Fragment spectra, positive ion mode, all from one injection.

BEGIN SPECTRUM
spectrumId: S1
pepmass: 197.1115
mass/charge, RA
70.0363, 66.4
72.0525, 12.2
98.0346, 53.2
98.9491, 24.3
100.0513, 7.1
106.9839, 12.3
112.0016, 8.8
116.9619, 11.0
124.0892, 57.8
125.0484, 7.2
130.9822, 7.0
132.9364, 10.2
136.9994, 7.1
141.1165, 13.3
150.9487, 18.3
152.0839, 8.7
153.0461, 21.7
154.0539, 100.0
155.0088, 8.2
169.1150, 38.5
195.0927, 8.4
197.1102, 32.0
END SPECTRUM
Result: Unknown. Observed at 3.9 min.

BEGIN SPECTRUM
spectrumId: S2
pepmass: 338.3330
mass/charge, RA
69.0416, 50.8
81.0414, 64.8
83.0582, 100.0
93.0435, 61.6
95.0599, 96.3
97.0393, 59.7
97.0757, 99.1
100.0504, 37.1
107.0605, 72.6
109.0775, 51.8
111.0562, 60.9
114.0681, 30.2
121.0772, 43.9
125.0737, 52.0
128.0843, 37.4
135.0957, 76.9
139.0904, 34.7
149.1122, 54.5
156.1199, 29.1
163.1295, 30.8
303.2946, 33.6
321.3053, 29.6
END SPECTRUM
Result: Neutral losses: NH3 to 321.3053, H2O + NH3 to 303.2946. Low-mass fragments fit 107.0605 C6H7N2+, 100.0504 C3H6N3O+, 97.0757 C5H9N2+, 97.0393 C4H5N2O+, 95.0599 C5H7N2+. Observed at 6.8 min.

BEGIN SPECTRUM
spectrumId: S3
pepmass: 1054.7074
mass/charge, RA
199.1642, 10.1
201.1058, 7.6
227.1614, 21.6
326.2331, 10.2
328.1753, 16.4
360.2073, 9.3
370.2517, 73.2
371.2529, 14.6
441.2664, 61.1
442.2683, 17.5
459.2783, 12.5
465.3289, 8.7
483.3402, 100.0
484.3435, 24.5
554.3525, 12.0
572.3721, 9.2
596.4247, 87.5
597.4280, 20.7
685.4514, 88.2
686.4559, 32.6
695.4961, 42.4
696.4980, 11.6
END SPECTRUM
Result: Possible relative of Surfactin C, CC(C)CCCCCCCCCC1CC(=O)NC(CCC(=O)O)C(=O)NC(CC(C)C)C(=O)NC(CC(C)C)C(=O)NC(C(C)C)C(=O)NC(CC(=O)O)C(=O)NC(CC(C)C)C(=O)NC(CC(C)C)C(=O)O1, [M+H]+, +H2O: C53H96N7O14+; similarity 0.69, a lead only. Observed at 5.8 min.

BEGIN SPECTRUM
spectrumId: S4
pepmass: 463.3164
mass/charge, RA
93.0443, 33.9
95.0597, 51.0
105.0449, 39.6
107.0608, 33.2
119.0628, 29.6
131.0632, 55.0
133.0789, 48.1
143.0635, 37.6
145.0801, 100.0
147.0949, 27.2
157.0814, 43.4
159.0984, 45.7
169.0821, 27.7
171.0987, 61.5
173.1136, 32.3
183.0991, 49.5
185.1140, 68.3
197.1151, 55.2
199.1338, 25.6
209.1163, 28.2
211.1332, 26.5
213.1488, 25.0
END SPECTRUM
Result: Low-mass fragments fit 107.0608 C6H7N2+, 105.0449 C6H5N2+, 93.0443 C5H5N2+. Observed at 4.7 min.

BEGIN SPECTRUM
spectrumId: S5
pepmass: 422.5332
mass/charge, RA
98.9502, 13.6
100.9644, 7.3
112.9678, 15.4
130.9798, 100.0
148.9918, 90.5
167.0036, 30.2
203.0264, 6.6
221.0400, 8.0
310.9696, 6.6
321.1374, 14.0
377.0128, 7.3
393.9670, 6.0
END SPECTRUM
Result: Reads as inorganic or metal-containing ion. Observed at 5.2 min.

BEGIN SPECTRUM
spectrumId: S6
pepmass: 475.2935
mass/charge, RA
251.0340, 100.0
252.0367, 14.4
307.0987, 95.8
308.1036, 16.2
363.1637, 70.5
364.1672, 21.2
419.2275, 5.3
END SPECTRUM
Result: Best ion formula, uncertain: C26H35N8O+. Another ion of the same compound would help confirm this. Much of the strong signal is not assigned to this ion. Observed at 5.7 min.

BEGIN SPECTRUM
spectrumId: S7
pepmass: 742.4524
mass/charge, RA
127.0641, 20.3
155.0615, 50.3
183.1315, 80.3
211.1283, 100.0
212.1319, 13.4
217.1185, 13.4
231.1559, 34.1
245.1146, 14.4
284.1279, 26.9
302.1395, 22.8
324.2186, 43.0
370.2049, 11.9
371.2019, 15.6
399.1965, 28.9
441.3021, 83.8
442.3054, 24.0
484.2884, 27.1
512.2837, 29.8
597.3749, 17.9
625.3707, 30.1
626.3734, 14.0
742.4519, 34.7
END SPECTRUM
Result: Best ion formula, uncertain: C38H60N7O8+. The call may need more than this one scan. Observed at 3.5 min.
Candidates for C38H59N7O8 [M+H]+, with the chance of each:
- CCC(C)C(NC(=O)C(NC(=O)C1CCCN1C(=O)C(Cc1ccccc1)NC(=O)C1CCCN1C(=O)CN)C(C)CC)C(=O)NC(C(=O)O)C(C)C 11%
- CCC(C)C(NC(=O)C1CCCN1C(=O)C(Cc1ccccc1)NC(=O)C1CCCN1C(=O)CN)C(=O)NC(CC(C)C)C(=O)NC(C(=O)O)C(C)C 6%
- something else 83%
Annotated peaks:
- 211.1283 = C7H19N2O5+
- 217.1185 = C9H17N2O4+
- 231.1559 = C8H19N6O2+
- 245.1146 = C11H13N6O+
- 284.1279 = C17H18NO3+
- 324.2186 = C19H26N5+
- 370.2049 = C11H28N7O7+
- 399.1965 = C27H27O3+
- 484.2884 = C21H38N7O6+
- 512.2837 = C22H38N7O7+
- 597.3749 = C32H49N6O5+ (loss of C6H11NO3)
- 625.3707 = C33H49N6O6+ (loss of C5H11NO2)
- 742.4519 = C38H60N7O8+ (precursor)

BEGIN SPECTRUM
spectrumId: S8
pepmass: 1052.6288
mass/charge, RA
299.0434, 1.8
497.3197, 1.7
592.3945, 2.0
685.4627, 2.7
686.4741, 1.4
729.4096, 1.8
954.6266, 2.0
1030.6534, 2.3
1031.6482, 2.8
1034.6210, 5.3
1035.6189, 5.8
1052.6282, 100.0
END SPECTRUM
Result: Best ion formula, uncertain: C54H90N3O17+. Observed at 6.0 min.

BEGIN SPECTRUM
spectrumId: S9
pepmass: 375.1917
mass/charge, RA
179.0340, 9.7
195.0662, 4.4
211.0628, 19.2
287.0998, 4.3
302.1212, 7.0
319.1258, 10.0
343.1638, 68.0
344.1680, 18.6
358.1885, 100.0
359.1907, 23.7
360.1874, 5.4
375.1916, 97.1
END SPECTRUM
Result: Best ion formula, uncertain: C20H27N2O5+. Another ion of the same compound would help confirm this. Observed at 4.6 min.

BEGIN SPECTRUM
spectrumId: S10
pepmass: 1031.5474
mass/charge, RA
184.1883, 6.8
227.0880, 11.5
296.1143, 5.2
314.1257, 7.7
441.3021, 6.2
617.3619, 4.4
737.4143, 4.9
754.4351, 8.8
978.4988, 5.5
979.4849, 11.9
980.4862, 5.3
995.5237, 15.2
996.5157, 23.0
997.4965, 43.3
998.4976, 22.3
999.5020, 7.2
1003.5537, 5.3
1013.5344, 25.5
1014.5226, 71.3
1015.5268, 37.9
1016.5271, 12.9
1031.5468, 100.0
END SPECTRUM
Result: Neutral losses: H2O to 1013.5344, 2 H2O to 995.5237. Observed at 4.1 min.

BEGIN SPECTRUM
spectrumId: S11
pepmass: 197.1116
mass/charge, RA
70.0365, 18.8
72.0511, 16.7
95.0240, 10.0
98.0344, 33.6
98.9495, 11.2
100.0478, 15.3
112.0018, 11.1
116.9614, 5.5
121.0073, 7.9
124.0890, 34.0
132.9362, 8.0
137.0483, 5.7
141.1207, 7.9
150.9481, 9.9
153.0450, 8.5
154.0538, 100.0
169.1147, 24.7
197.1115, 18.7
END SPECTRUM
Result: Not annotated. Observed at 4.6 min.

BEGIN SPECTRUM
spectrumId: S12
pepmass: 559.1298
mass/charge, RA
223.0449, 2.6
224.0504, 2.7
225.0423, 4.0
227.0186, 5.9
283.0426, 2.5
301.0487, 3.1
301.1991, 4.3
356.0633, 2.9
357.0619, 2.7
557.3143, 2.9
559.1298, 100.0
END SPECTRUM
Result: Best ion formula, uncertain: C26H25ClN6NaO3S+. A better scan would help confirm this. Observed at 6.2 min.
Candidates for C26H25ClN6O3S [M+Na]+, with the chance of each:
- N#CCCN(C1CCCC1)S(=O)(=O)c1ccc(Nc2ncc3c(n2)-c2ccc(Cl)cc2NC(=O)C3)cc1 8%
- [C-]#[N+]CCN(C1CCCC1)S(=O)(=O)c1ccc(Nc2ncc3c(n2)-c2ccc(Cl)cc2NC(=O)C3)cc1 3%
- something else 89%
Annotated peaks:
- 227.0186 = C7H9ClN2NaO3+
- 283.0426 = C16H11O3S+
- 357.0619 = C17H11ClN6Na+
- 559.1298 = C26H25ClN6NaO3S+ (precursor)

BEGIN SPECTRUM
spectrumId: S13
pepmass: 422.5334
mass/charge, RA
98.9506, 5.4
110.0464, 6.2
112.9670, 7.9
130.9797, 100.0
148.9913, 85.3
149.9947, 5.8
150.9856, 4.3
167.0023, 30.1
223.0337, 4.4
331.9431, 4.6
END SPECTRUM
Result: Reads as inorganic or metal-containing ion. Observed at 4.6 min.

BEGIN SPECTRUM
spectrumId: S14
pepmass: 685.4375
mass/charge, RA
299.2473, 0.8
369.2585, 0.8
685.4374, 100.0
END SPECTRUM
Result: Best ion formula, uncertain: C37H67O7P2+. A better scan would help confirm this. Observed at 7.2 min.

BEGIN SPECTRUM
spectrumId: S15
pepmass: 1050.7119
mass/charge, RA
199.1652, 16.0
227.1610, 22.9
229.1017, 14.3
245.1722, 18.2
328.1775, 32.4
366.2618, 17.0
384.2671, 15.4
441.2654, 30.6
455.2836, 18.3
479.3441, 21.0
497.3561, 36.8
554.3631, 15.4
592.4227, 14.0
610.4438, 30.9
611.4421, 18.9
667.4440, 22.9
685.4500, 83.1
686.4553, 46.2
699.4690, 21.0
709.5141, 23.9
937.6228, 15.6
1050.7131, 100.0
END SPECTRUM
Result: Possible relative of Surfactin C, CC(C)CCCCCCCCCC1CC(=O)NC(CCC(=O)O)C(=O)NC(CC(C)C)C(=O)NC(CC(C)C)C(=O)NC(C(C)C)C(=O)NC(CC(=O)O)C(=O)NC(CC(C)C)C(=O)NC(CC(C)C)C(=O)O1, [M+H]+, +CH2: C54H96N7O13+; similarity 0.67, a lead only. Observed at 6.4 min.

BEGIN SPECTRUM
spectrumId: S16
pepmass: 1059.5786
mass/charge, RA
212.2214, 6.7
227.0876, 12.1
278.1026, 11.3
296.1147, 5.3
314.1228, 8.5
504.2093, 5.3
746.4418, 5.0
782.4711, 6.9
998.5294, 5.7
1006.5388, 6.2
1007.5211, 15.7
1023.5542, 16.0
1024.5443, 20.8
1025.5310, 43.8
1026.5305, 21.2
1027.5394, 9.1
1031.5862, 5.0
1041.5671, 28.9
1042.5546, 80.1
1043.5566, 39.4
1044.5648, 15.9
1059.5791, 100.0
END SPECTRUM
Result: Neutral losses: H2O to 1041.5671, 2 H2O to 1023.5542. Observed at 4.4 min.

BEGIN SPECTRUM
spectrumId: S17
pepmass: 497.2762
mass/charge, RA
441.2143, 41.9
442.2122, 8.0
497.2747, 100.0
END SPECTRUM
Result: Best ion formula, uncertain: C27H37N4O5+. A better scan would help confirm this. Observed at 5.8 min.
Annotated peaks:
- 441.2143 = C23H29N4O5+ (loss of C4H8)
- 497.2747 = C27H37N4O5+ (precursor)

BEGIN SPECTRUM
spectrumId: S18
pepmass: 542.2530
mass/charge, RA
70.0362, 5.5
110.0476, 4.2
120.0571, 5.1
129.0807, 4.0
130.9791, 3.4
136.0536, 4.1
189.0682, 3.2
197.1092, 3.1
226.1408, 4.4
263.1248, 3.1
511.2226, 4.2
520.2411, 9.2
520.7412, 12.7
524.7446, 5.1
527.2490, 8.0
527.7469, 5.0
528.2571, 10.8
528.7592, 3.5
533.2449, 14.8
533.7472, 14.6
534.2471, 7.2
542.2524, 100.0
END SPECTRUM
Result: Unknown. Observed at 4.3 min.

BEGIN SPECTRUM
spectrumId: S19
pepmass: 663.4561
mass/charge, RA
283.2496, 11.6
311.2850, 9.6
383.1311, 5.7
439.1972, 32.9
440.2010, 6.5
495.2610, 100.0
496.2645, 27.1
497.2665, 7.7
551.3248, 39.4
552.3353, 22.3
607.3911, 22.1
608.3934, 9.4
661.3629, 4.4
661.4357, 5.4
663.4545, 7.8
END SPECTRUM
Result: Composition C42H64O4P+; not identified further. A better scan would help confirm this. Observed at 7.0 min.

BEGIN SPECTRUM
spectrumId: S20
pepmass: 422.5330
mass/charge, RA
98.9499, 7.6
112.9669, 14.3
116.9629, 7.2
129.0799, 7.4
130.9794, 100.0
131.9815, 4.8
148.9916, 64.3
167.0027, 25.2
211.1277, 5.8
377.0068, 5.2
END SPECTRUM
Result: Reads as inorganic or metal-containing ion. Observed at 4.0 min.

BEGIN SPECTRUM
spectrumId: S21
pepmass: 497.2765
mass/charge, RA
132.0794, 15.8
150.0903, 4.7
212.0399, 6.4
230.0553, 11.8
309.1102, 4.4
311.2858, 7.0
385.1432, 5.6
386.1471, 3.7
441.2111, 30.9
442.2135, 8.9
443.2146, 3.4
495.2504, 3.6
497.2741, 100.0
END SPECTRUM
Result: Best ion formula, uncertain: C26H34N8NaO+. A better scan would help confirm this. Observed at 5.7 min.

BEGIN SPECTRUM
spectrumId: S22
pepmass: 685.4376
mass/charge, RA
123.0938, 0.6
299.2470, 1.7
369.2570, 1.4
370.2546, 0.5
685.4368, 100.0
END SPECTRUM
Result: [M+Na]+ of C42H63O4P; best candidate, uncertain: Tris(2,4-di-tert-butylphenyl)phosphate, CC(C)(C)c1ccc(OP(=O)(Oc2ccc(C(C)(C)C)cc2C(C)(C)C)Oc2ccc(C(C)(C)C)cc2C(C)(C)C)c(C(C)(C)C)c1. Another ion of the same compound would help confirm this. Observed at 7.1 min.
Annotated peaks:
- 369.2570 = C28H33+
- 685.4368 = C42H63NaO4P+ (precursor)

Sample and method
Sample origin: Micrococcus sp.
Mass spectrometer: impact HD
Preparation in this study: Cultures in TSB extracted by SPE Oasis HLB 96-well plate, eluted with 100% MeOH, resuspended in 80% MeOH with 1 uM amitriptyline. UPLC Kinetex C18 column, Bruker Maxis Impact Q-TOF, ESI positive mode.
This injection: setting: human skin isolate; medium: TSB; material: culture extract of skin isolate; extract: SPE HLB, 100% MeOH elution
Project: Human Skin Microbiome Isolates
MassIVE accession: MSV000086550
